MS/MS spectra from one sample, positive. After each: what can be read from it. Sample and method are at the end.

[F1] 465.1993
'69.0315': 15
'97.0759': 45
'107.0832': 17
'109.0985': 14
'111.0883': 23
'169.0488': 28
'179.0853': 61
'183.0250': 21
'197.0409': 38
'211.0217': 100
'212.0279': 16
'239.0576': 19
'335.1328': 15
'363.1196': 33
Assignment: Fragments with one fitting formula: 97.0759 C5H9N2+. Eluted at 31.8 min.

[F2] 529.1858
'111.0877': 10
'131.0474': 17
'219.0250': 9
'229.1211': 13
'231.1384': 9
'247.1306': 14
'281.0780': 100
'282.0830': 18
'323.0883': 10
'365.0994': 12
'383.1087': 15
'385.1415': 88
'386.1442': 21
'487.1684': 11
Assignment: No confident match or formula. Eluted at 32.1 min.

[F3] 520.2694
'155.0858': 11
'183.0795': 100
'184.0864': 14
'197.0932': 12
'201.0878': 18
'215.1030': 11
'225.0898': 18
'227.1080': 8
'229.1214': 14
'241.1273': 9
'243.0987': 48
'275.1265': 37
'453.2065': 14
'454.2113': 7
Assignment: Fragments with one fitting formula: 155.0858 C12H11+. Eluted at 32.4 min.

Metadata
Organism: Sarcandra hainanensis
Mass spectrometer: 6520B Q-TOF LC/MS
Material: plant extract
Project: UPLC-MS/MS data of Sarcandra hainanensis extract
